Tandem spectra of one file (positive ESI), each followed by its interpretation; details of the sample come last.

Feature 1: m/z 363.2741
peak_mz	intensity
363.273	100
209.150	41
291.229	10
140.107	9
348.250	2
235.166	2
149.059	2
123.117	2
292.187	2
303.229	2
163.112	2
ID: Formula candidates: C20H35N4O2+ 0.23. Eluted at 9.9 min.

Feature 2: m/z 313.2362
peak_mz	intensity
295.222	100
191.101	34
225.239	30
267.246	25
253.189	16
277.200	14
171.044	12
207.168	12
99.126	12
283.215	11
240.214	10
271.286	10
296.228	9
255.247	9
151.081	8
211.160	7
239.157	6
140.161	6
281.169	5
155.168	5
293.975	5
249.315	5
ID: Tentative composition C18H33O4+. Much of the strong signal is not assigned to this ion. Eluted at 9.1 min.

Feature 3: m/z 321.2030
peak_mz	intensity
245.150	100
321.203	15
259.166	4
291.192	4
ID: Formula candidates: C17H30NaO4+ 0.14. Eluted at 9.8 min.

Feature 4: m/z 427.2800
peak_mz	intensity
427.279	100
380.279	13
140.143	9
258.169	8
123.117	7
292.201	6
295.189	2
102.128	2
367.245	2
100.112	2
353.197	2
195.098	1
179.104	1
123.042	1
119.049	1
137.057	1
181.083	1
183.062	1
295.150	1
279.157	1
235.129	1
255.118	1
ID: Small ions: 140.143 C9H18N+, 123.117 C9H15+, 102.128 C6H16N+, 100.112 C6H14N+. Eluted at 6.8 min.

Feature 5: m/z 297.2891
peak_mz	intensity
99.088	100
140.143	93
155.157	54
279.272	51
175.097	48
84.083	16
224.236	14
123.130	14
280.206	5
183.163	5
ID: C18H37N2O+; most likely C18H36N2O as [M+H]+. No structure assigned. Much of the strong signal is not assigned to this ion. Eluted at 10.1 min.

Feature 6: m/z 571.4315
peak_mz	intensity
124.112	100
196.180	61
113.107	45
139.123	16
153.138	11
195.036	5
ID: Small ions: 153.138 C9H17N2+, 139.123 C8H15N2+, 124.112 C8H14N+, 113.107 C6H13N2+. Eluted at 9.3 min.

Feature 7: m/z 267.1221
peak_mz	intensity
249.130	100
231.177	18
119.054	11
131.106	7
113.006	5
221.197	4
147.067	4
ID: Tentative composition C14H19O5+. This scan alone may not settle the call. Much of the strong signal is not assigned to this ion. Eluted at 9.3 min.

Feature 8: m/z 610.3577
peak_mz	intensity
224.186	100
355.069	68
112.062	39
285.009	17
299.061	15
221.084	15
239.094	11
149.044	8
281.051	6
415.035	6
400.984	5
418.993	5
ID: Likely siloxane background ion. Estimated probability 0.95. Eluted at 7.4 min.

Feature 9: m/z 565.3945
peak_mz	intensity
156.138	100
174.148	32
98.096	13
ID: Formula candidates: C28H58N2O7P+ 0.18; C30H53N4O6+ 0.08. Small ions: 98.096 C6H12N+. Eluted at 10.6 min.

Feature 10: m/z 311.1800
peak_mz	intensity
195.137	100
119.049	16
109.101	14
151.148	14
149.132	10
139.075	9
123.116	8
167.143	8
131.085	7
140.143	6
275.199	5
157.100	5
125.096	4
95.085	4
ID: Small ions: 151.148 C11H19+, 149.132 C11H17+, 140.143 C9H18N+, 131.085 C10H11+, 123.116 C9H15+, 109.101 C8H13+. Eluted at 8.4 min.

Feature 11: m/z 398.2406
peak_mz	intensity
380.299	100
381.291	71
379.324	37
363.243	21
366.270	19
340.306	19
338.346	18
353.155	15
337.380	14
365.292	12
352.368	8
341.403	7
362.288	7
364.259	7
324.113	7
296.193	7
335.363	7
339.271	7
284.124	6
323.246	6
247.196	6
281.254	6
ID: Tentative composition C21H33N3NaO3+. This ion alone may not settle the call. Much of the strong signal is not assigned to this ion. Eluted at 9.8 min.

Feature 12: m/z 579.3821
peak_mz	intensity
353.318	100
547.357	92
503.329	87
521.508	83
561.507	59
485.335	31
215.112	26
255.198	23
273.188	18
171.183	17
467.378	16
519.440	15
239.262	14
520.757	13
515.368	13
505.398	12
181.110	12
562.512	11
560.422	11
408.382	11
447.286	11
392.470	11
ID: Neutral losses: CH4O to 547.357, CH2O2 + H2O to 515.368. Eluted at 6.7 min.

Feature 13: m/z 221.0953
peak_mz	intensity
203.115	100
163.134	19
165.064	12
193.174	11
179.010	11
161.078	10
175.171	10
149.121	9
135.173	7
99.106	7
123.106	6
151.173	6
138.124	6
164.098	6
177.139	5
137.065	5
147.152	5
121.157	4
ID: Tentative composition C16H13O+. This scan alone may not settle the call. Much of the strong signal is not assigned to this ion. Eluted at 9.5 min.

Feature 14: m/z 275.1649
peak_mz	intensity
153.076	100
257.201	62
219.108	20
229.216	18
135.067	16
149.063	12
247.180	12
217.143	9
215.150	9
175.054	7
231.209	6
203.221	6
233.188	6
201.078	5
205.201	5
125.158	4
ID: Tentative composition C17H23O3+. This scan alone may not settle the call. Much of the strong signal is not assigned to this ion. Eluted at 10.1 min.

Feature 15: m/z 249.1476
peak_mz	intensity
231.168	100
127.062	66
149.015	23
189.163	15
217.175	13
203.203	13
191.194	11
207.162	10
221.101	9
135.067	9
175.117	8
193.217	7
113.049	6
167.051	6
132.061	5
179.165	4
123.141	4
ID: Ion formula C15H21O3+; adduct and structure open. This scan alone may not settle the call. Much of the strong signal is not assigned to this ion. Eluted at 8.9 min.

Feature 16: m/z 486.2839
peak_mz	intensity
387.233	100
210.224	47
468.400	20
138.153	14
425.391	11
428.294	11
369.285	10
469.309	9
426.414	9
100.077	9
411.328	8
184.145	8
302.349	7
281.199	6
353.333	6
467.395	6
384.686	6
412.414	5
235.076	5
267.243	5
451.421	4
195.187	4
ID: Tentative composition C28H40NO6+. Estimated probability 0.59. Eluted at 7.0 min.
Fragment ions: m/z 235.076 C16H11O2+; m/z 387.233 C27H31O2+ loss of CH9NO4; m/z 428.294 C27H40O4+•

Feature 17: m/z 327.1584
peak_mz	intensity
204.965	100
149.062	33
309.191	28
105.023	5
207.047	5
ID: Ion formula C20H23O4+; adduct and structure open. This scan alone may not settle the call. Much of the strong signal is not assigned to this ion. Eluted at 9.8 min.

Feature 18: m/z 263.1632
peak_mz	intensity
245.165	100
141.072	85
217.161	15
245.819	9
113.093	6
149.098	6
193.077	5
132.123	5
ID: Ion formula C16H23O3+; adduct and structure open. This scan alone may not settle the call. Much of the strong signal is not assigned to this ion. Eluted at 9.1 min.

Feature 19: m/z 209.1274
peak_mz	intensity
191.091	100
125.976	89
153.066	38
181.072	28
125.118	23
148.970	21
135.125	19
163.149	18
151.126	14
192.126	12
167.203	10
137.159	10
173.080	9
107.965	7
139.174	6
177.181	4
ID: Ion formula C11H17N2O2+; adduct and structure open. This scan alone may not settle the call. Much of the strong signal is not assigned to this ion. Eluted at 8.1 min.

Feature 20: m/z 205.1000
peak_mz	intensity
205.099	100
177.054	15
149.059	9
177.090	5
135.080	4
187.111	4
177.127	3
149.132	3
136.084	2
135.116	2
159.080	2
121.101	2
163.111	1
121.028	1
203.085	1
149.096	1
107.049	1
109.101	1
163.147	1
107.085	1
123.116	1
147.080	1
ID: Small ions: 109.101 C8H13+. Eluted at 10.1 min.

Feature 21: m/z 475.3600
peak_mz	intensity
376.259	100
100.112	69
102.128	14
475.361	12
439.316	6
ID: Small ions: 102.128 C6H16N+, 100.112 C6H14N+. Eluted at 9.2 min.

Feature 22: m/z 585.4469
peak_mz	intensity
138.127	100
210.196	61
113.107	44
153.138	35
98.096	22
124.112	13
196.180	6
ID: Small ions: 153.138 C9H17N2+, 138.127 C9H16N+, 124.112 C8H14N+, 113.107 C6H13N2+, 98.096 C6H12N+. Eluted at 9.7 min.

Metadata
Source: Homo sapiens
Instrument: LTQ Orbitrap Velos
Preparation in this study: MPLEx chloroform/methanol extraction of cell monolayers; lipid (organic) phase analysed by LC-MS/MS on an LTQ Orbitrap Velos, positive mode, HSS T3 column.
Run details: material: primary human airway epithelial cells; method: lipidomics LC-MS/MS positive mode, HSS T3 column, LTQ Orbitrap Velos; time: 48 h; treatment: mock infection
Study: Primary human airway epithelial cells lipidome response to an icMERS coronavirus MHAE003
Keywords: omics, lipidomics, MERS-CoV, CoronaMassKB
